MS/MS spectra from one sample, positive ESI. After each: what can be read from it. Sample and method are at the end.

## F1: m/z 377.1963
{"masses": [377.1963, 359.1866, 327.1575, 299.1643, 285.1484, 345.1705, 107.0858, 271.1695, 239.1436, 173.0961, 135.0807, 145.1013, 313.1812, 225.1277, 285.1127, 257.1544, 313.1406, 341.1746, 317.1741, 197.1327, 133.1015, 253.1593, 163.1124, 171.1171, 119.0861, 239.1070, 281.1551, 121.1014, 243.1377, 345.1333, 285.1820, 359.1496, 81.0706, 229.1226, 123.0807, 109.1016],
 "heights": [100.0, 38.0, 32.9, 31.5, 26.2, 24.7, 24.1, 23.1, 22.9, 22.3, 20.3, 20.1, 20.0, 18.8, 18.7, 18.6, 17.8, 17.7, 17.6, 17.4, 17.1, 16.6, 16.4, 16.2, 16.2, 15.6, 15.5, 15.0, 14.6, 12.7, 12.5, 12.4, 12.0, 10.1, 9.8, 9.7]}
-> Likely formula C21H28O6 ([M+H]+, ion C21H29O6+). Class: Prenol lipids. Observed at 8.7 min.
Assigned peaks: 81.0706 = C6H9+; 107.0858 = C8H11+; 109.1016 = C8H13+; 119.0861 = C9H11+; 121.1014 = C9H13+; 123.0807 = C8H11O+; 133.1015 = C10H13+; 135.0807 = C9H11O+; 145.1013 = C11H13+; 163.1124 = C11H15O+; 171.1171 = C13H15+; 173.0961 = C12H13O+; 197.1327 = C15H17+; 225.1277 = C16H17O+; 229.1226 = C15H17O2+; 239.1436 = C17H19O+; 243.1377 = C16H19O2+; 253.1593 = C18H21O+; 257.1544 = C17H21O2+; 271.1695 = C18H23O2+; 281.1551 = C19H21O2+; 285.1484 = C18H21O3+; 299.1643 = C19H23O3+; 313.1812 = C20H25O3+; 317.1741 = C19H25O4+; 341.1746 = C21H25O4+; 345.1705 = C20H25O5+; 359.1866 = C21H27O5+; 377.1963 = precursor

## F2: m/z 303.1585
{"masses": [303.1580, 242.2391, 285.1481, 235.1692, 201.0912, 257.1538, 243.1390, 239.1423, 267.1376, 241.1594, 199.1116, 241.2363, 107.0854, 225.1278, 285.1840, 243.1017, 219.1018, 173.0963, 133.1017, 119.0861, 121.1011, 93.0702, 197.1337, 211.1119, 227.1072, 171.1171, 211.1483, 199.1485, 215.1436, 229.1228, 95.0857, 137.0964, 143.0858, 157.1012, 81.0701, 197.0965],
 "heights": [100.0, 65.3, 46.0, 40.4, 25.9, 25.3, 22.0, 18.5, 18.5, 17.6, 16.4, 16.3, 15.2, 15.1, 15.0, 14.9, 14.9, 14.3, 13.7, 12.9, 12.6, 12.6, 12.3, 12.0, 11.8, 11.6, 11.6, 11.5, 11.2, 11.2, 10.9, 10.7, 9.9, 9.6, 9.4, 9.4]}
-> Tentative composition C18H23O4+. Observed at 8.7 min.
Assigned peaks: 81.0701 = C6H9+; 93.0702 = C7H9+; 95.0857 = C7H11+; 107.0854 = C8H11+; 119.0861 = C9H11+; 121.1011 = C9H13+; 133.1017 = C10H13+; 137.0964 = C9H13O+; 143.0858 = C11H11+; 157.1012 = C12H13+; 171.1171 = C13H15+; 173.0963 = C12H13O+; 197.0965 = C14H13O+; 197.1337 = C15H17+; 199.1116 = C14H15O+; 199.1485 = C15H19+; 201.0912 = C13H13O2+; 211.1119 = C15H15O+; 211.1483 = C16H19+; 215.1436 = C15H19O+; 219.1018 = C13H15O3+; 225.1278 = C16H17O+; 227.1072 = C15H15O2+; 229.1228 = C15H17O2+; 241.1594 = C17H21O+; 243.1017 = C15H15O3+; 243.1390 = C16H19O2+; 257.1538 = C17H21O2+; 267.1376 = C18H19O2+; 285.1481 = C18H21O3+; 303.1580 = precursor

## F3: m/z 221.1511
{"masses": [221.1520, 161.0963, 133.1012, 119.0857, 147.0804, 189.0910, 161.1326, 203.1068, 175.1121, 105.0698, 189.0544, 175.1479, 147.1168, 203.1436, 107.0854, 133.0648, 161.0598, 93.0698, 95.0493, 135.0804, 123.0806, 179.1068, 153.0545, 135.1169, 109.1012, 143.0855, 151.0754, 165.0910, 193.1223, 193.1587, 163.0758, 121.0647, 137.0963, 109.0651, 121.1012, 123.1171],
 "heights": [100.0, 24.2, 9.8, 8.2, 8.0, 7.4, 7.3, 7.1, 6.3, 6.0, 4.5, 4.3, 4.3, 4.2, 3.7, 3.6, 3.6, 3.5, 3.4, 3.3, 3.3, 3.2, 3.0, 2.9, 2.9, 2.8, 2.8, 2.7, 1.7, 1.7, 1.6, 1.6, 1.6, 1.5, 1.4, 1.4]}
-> Likely formula C12H22O2 ([M+Na]+, ion C12H22NaO2+). Observed at 8.7 min.

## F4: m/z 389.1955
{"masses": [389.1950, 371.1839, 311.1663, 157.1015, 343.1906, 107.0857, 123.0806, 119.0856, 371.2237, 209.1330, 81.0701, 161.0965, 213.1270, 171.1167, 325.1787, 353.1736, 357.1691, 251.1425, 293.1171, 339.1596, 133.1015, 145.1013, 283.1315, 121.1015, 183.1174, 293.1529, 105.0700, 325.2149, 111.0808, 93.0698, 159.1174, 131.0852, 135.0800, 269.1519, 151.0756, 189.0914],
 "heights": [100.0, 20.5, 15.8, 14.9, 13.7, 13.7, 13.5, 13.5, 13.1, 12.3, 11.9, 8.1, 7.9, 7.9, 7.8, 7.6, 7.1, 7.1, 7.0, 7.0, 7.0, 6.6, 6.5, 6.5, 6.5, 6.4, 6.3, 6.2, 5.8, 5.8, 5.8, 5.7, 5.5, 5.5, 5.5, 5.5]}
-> Ion formula C22H29O6+; adduct and structure open. Observed at 8.8 min.
Assigned peaks: 81.0701 = C6H9+; 93.0698 = C7H9+; 105.0700 = C8H9+; 107.0857 = C8H11+; 111.0808 = C7H11O+; 119.0856 = C9H11+; 121.1015 = C9H13+; 123.0806 = C8H11O+; 131.0852 = C10H11+; 133.1015 = C10H13+; 135.0800 = C9H11O+; 145.1013 = C11H13+; 151.0756 = C9H11O2+; 157.1015 = C12H13+; 159.1174 = C12H15+; 161.0965 = C11H13O+; 171.1167 = C13H15+; 183.1174 = C14H15+; 189.0914 = C12H13O2+; 209.1330 = C16H17+; 213.1270 = C15H17O+; 251.1425 = C18H19O+; 293.1171 = C19H17O3+; 293.1529 = C20H21O2+; 339.1596 = C21H23O4+; 343.1906 = C21H27O4+; 357.1691 = C21H25O5+; 389.1950 = precursor

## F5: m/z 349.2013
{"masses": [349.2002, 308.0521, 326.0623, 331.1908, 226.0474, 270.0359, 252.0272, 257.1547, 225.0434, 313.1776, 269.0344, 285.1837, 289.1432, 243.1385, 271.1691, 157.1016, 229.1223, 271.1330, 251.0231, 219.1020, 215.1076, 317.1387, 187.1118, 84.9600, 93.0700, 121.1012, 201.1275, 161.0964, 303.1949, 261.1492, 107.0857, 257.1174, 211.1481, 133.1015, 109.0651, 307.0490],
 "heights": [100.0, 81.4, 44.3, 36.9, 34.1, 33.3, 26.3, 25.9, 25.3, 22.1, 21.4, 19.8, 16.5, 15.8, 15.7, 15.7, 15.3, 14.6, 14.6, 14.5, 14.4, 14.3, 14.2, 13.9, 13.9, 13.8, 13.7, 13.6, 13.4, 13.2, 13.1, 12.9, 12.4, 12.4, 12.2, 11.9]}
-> Likely formula C20H28O5 ([M+H]+, ion C20H29O5+). Observed at 8.9 min.
Assigned peaks: 93.0700 = C7H9+; 107.0857 = C8H11+; 109.0651 = C7H9O+; 121.1012 = C9H13+; 133.1015 = C10H13+; 157.1016 = C12H13+; 161.0964 = C11H13O+; 187.1118 = C13H15O+; 201.1275 = C14H17O+; 211.1481 = C16H19+; 215.1076 = C14H15O2+; 219.1020 = C13H15O3+; 229.1223 = C15H17O2+; 243.1385 = C16H19O2+; 257.1547 = C17H21O2+; 261.1492 = C16H21O3+; 271.1330 = C17H19O3+; 271.1691 = C18H23O2+; 289.1432 = C17H21O4+; 303.1949 = C19H27O3+; 331.1908 = C20H27O4+; 349.2002 = precursor

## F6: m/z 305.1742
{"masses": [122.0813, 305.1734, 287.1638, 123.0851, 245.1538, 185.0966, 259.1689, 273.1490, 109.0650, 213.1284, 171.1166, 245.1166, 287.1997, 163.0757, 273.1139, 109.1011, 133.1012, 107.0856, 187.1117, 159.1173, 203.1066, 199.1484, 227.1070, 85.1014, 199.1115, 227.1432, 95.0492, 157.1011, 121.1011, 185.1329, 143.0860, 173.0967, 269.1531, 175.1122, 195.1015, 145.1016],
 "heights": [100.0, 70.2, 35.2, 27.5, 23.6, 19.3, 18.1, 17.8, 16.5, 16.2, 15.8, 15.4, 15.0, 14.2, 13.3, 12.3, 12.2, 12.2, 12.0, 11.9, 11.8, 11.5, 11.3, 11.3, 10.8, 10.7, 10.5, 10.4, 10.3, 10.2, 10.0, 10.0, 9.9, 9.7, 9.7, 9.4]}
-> Tentative composition C18H25O4+. A better scan would help confirm this. Observed at 9.2 min.
Assigned peaks: 85.1014 = C6H13+; 95.0492 = C6H7O+; 107.0856 = C8H11+; 109.0650 = C7H9O+; 109.1011 = C8H13+; 121.1011 = C9H13+; 133.1012 = C10H13+; 143.0860 = C11H11+; 145.1016 = C11H13+; 157.1011 = C12H13+; 159.1173 = C12H15+; 163.0757 = C10H11O2+; 171.1166 = C13H15+; 173.0967 = C12H13O+; 175.1122 = C12H15O+; 185.0966 = C13H13O+; 185.1329 = C14H17+; 187.1117 = C13H15O+; 195.1015 = C11H15O3+; 199.1115 = C14H15O+; 199.1484 = C15H19+; 203.1066 = C13H15O2+; 213.1284 = C15H17O+; 227.1070 = C15H15O2+; 227.1432 = C16H19O+; 245.1166 = C15H17O3+; 245.1538 = C16H21O2+; 259.1689 = C17H23O2+; 269.1531 = C18H21O2+; 273.1490 = C17H21O3+; 287.1638 = C18H23O3+; 305.1734 = precursor

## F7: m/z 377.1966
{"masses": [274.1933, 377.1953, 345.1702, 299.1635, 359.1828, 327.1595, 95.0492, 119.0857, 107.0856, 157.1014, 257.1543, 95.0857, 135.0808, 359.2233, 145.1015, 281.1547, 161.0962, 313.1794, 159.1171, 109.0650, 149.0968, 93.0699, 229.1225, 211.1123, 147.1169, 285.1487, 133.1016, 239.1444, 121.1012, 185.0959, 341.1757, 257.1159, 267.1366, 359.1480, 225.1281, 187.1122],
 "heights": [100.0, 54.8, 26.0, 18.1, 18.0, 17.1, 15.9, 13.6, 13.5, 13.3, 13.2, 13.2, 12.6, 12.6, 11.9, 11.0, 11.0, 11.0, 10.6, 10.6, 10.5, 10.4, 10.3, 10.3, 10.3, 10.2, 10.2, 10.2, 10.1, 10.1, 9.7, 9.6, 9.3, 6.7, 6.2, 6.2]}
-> Likely formula C21H28O6 ([M+H]+, ion C21H29O6+). Class: Prenol lipids. Observed at 9.2 min.
Assigned peaks: 93.0699 = C7H9+; 95.0492 = C6H7O+; 95.0857 = C7H11+; 107.0856 = C8H11+; 109.0650 = C7H9O+; 119.0857 = C9H11+; 121.1012 = C9H13+; 133.1016 = C10H13+; 135.0808 = C9H11O+; 145.1015 = C11H13+; 147.1169 = C11H15+; 149.0968 = C10H13O+; 157.1014 = C12H13+; 159.1171 = C12H15+; 161.0962 = C11H13O+; 185.0959 = C13H13O+; 187.1122 = C13H15O+; 211.1123 = C15H15O+; 225.1281 = C16H17O+; 229.1225 = C15H17O2+; 239.1444 = C17H19O+; 257.1543 = C17H21O2+; 274.1933 = C18H26O2+•; 281.1547 = C19H21O2+; 285.1487 = C18H21O3+; 299.1635 = C19H23O3+; 313.1794 = C20H25O3+; 327.1595 = C20H23O4+; 341.1757 = C21H25O4+; 345.1702 = C20H25O5+; 377.1953 = precursor

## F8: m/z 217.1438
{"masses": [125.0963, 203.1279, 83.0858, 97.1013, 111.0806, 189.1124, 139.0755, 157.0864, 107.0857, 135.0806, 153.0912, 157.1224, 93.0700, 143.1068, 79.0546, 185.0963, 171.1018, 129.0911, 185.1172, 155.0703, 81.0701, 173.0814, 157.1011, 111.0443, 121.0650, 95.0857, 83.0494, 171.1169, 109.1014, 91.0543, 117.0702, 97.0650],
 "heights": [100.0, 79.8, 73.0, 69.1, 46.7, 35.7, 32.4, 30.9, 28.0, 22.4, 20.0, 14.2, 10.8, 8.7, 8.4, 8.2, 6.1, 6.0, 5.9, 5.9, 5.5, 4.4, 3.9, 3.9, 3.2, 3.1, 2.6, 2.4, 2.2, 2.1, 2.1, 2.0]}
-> Tentatively Dimethyl azelate, COC(=O)CCCCCCCC(=O)OC (C11H20O4, [M+H]+). Class: Fatty Acyls. Observed at 9.2 min.
Assigned peaks: 79.0546 = C6H7+; 81.0701 = C6H9+; 83.0858 = C6H11+; 93.0700 = C7H9+; 97.1013 = C7H13+; 107.0857 = C8H11+; 111.0806 = C7H11O+; 125.0963 = C8H13O+; 129.0911 = C7H13O2+; 135.0806 = C9H11O+; 139.0755 = C8H11O2+; 143.1068 = C8H15O2+; 153.0912 = C9H13O2+; 155.0703 = C8H11O3+; 157.0864 = C8H13O3+; 157.1224 = C9H17O2+; 171.1018 = C9H15O3+; 173.0814 = C8H13O4+; 185.1172 = C10H17O3+; 189.1124 = C9H17O4+; 203.1279 = C10H19O4+
Chance of each structure for C11H20O4 [M+H]+: Dimethyl azelate, COC(=O)CCCCCCCC(=O)OC 0.69; 10-Methoxy-10-oxodecanoic acid, COC(=O)CCCCCCCCC(=O)O 0.04; none of these 0.27

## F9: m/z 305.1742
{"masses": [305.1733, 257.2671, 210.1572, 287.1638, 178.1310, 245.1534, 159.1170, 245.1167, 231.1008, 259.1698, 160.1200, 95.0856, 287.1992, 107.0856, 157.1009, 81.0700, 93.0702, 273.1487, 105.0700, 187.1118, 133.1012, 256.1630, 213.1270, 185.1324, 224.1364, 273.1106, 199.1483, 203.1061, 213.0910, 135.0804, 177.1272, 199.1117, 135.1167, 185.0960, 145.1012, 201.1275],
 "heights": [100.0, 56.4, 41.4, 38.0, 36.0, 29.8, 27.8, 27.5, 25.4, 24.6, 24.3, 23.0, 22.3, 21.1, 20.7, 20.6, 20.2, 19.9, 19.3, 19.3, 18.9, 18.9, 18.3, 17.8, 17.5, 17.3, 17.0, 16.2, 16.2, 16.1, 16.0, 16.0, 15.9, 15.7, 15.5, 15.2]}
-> Neutral losses: H2O to 287.1638, CH2O2 to 259.1698, C2H4O2 to 245.1534, C6H10O4 to 159.1170. Small ions: 159.1170 C12H15+, 157.1009 C12H13+, 145.1012 C11H13+, 135.1167 C10H15+, 135.0804 C9H11O+, 133.1012 C10H13+, 107.0856 C8H11+, 105.0700 C8H9+, 95.0856 C7H11+, 93.0702 C7H9+, 81.0700 C6H9+. No formula scored well. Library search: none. Observed at 9.3 min.

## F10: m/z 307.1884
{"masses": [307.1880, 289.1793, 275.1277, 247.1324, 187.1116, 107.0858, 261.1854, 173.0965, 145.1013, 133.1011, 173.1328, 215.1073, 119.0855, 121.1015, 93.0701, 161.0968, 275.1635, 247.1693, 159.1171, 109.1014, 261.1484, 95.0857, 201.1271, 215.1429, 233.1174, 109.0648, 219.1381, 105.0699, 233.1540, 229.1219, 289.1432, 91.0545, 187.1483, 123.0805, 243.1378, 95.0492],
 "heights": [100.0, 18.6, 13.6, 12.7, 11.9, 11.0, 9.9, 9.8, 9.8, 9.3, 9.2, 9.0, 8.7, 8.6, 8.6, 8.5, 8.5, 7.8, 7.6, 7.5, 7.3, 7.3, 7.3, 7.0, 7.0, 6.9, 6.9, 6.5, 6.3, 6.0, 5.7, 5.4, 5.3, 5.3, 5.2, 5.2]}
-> Likely formula C16H28O4 ([M+Na]+, ion C16H28NaO4+). Another ion of the same compound would help confirm this. Observed at 9.5 min.
Assigned peaks: 91.0545 = C7H7+; 93.0701 = C7H9+; 95.0492 = C6H7O+; 95.0857 = C7H11+; 105.0699 = C8H9+; 107.0858 = C8H11+; 109.0648 = C7H9O+; 109.1014 = C8H13+; 119.0855 = C9H11+; 121.1015 = C9H13+; 123.0805 = C8H11O+; 133.1011 = C10H13+; 145.1013 = C11H13+; 159.1171 = C12H15+; 161.0968 = C11H13O+; 173.1328 = C13H17+; 187.1116 = C13H15O+; 187.1483 = C14H19+; 201.1271 = C14H17O+; 215.1429 = C15H19O+; 219.1381 = C14H19O2+; 233.1540 = C15H21O2+; 247.1693 = C16H23O2+; 307.1880 = precursor

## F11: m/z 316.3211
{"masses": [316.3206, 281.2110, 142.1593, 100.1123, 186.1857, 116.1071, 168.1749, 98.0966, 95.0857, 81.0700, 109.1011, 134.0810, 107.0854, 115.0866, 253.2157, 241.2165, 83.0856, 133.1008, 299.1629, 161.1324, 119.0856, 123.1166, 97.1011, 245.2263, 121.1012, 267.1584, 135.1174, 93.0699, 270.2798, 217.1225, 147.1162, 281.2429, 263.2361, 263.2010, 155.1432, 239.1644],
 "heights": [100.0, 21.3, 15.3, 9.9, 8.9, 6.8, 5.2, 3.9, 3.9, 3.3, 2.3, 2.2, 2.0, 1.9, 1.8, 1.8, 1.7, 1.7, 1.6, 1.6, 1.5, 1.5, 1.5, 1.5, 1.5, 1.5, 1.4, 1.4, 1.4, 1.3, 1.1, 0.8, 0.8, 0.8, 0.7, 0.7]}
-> Likely formula C19H41NO2 ([M+H]+, ion C19H42NO2+). A better scan would help confirm this. Observed at 9.5 min.
Assigned peaks: 81.0700 = C6H9+; 83.0856 = C6H11+; 93.0699 = C7H9+; 95.0857 = C7H11+; 97.1011 = C7H13+; 98.0966 = C6H12N+; 100.1123 = C6H14N+; 107.0854 = C8H11+; 109.1011 = C8H13+; 116.1071 = C6H14NO+; 121.1012 = C9H13+; 123.1166 = C9H15+; 135.1174 = C10H15+; 142.1593 = C9H20N+; 168.1749 = C11H22N+; 186.1857 = C11H24NO+; 270.2798 = C17H36NO+; 316.3206 = precursor
Chance of each structure for C19H41NO2 [M+H]+: 1-(dibutylamino)-3-octoxypropan-2-ol, CCCCCCCCOCC(O)CN(CCCC)CCCC 0.37; none of these 0.63

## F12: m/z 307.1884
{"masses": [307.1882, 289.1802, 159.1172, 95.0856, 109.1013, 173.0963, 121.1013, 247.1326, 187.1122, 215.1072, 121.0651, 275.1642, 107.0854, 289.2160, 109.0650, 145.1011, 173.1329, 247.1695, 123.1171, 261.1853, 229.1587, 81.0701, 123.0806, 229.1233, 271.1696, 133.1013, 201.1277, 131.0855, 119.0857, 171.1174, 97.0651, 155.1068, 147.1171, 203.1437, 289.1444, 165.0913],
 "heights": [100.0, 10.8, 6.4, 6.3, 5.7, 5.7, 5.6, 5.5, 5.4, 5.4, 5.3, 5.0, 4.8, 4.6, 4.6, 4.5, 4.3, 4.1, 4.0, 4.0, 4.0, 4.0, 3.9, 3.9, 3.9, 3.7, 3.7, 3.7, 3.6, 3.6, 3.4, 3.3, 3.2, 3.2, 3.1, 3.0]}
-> Likely formula C16H28O4 ([M+Na]+, ion C16H28NaO4+). Another ion of the same compound would help confirm this. Observed at 9.8 min.
Assigned peaks: 81.0701 = C6H9+; 95.0856 = C7H11+; 97.0651 = C6H9O+; 107.0854 = C8H11+; 109.0650 = C7H9O+; 109.1013 = C8H13+; 119.0857 = C9H11+; 121.0651 = C8H9O+; 121.1013 = C9H13+; 123.0806 = C8H11O+; 123.1171 = C9H15+; 131.0855 = C10H11+; 133.1013 = C10H13+; 145.1011 = C11H13+; 147.1171 = C11H15+; 155.1068 = C9H15O2+; 159.1172 = C12H15+; 165.0913 = C10H13O2+; 171.1174 = C13H15+; 173.1329 = C13H17+; 187.1122 = C13H15O+; 201.1277 = C14H17O+; 203.1437 = C14H19O+; 229.1587 = C16H21O+; 247.1695 = C16H23O2+; 307.1882 = precursor

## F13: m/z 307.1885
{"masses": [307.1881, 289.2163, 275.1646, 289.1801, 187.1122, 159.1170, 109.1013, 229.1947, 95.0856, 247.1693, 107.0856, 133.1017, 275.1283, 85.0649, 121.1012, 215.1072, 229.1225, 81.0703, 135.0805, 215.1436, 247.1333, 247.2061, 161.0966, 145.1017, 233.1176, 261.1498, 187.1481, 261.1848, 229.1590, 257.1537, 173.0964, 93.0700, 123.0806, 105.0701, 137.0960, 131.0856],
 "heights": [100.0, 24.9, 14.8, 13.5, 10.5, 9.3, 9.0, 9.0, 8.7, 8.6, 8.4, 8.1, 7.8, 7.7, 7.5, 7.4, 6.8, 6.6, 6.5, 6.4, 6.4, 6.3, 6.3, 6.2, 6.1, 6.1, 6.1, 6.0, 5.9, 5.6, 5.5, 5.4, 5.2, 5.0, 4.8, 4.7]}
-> Tentative composition C16H28NaO4+. Another ion of the same compound would help confirm this. Observed at 9.9 min.
Assigned peaks: 81.0703 = C6H9+; 85.0649 = C5H9O+; 93.0700 = C7H9+; 95.0856 = C7H11+; 105.0701 = C8H9+; 107.0856 = C8H11+; 109.1013 = C8H13+; 121.1012 = C9H13+; 123.0806 = C8H11O+; 131.0856 = C10H11+; 133.1017 = C10H13+; 135.0805 = C9H11O+; 137.0960 = C9H13O+; 145.1017 = C11H13+; 159.1170 = C12H15+; 161.0966 = C11H13O+; 187.1122 = C13H15O+; 187.1481 = C14H19+; 215.1436 = C15H19O+; 229.1590 = C16H21O+; 247.1693 = C16H23O2+; 307.1881 = precursor

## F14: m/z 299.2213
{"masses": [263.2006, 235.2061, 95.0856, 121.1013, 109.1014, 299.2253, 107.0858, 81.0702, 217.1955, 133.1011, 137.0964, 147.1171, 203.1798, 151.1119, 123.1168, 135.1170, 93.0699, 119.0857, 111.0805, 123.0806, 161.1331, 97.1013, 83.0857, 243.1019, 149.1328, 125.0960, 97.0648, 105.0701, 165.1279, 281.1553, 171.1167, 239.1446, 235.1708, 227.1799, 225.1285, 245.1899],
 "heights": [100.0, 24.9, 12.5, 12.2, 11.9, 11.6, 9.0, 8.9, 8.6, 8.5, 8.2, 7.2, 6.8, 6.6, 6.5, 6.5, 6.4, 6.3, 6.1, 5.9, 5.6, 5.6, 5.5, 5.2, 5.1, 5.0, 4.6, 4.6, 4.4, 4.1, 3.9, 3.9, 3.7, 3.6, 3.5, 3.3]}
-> Ion formula C17H31O4+; adduct and structure open. Observed at 9.9 min.
Assigned peaks: 81.0702 = C6H9+; 83.0857 = C6H11+; 93.0699 = C7H9+; 95.0856 = C7H11+; 97.0648 = C6H9O+; 97.1013 = C7H13+; 105.0701 = C8H9+; 107.0858 = C8H11+; 109.1014 = C8H13+; 111.0805 = C7H11O+; 119.0857 = C9H11+; 121.1013 = C9H13+; 123.0806 = C8H11O+; 123.1168 = C9H15+; 125.0960 = C8H13O+; 133.1011 = C10H13+; 135.1170 = C10H15+; 137.0964 = C9H13O+; 147.1171 = C11H15+; 149.1328 = C11H17+; 151.1119 = C10H15O+; 161.1331 = C12H17+; 165.1279 = C11H17O+; 203.1798 = C15H23+; 217.1955 = C16H25+; 235.2061 = C16H27O+; 263.2006 = C17H27O2+; 299.2253 = precursor

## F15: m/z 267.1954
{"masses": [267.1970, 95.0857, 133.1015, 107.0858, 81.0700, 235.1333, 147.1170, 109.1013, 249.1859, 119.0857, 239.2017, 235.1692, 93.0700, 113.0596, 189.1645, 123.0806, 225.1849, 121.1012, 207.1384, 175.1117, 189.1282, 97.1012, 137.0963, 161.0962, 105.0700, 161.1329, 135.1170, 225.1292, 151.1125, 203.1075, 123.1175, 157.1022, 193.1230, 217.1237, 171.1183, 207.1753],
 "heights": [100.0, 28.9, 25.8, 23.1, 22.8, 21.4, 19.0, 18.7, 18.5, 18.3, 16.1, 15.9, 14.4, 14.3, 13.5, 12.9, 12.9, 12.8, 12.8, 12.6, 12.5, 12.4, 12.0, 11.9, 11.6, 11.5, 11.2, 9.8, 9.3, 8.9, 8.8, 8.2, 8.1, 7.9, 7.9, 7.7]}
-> Ion formula C16H27O3+; adduct and structure open. A better scan would help confirm this. Observed at 9.9 min.
Assigned peaks: 81.0700 = C6H9+; 93.0700 = C7H9+; 95.0857 = C7H11+; 97.1012 = C7H13+; 105.0700 = C8H9+; 107.0858 = C8H11+; 109.1013 = C8H13+; 113.0596 = C6H9O2+; 119.0857 = C9H11+; 121.1012 = C9H13+; 123.0806 = C8H11O+; 123.1175 = C9H15+; 133.1015 = C10H13+; 135.1170 = C10H15+; 137.0963 = C9H13O+; 147.1170 = C11H15+; 151.1125 = C10H15O+; 161.1329 = C12H17+; 189.1282 = C13H17O+; 189.1645 = C14H21+; 193.1230 = C12H17O2+; 207.1384 = C13H19O2+; 207.1753 = C14H23O+; 225.1849 = C14H25O2+; 235.1692 = C15H23O2+; 239.2017 = C15H27O2+; 249.1859 = C16H25O2+; 267.1970 = precursor

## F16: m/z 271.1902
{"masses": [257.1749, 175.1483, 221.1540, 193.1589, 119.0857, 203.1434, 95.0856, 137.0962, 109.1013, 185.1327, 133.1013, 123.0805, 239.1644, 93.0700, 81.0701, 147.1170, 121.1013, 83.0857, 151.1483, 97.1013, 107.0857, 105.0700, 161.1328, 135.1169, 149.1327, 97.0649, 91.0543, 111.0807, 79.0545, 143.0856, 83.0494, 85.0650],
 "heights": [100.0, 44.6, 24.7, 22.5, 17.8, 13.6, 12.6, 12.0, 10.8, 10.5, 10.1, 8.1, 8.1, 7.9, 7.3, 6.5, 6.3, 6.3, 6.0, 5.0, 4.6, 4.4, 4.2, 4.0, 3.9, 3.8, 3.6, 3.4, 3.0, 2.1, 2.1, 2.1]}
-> Tentatively the lipid FA 14:2;O2 methyl ester (C15H26O4, [M+H]+). Observed at 10.0 min.
Assigned peaks: 81.0701 = C6H9+; 83.0857 = C6H11+; 93.0700 = C7H9+; 95.0856 = C7H11+; 97.1013 = C7H13+; 105.0700 = C8H9+; 107.0857 = C8H11+; 109.1013 = C8H13+; 119.0857 = C9H11+; 121.1013 = C9H13+; 123.0805 = C8H11O+; 133.1013 = C10H13+; 137.0962 = C9H13O+; 147.1170 = C11H15+; 151.1483 = C11H19+; 161.1328 = C12H17+; 175.1483 = C13H19+; 185.1327 = C14H17+; 193.1589 = C13H21O+; 203.1434 = C14H19O+; 221.1540 = C14H21O2+; 239.1644 = C14H23O3+; 257.1749 = C14H25O4+

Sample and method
Source given for the study: environmental samples
Instrument: Q-Exactive
Preparation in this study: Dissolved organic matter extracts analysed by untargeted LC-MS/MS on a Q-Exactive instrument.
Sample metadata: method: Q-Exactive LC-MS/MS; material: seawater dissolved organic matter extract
Project: DOM Scripps Pier - 02162016
Keywords: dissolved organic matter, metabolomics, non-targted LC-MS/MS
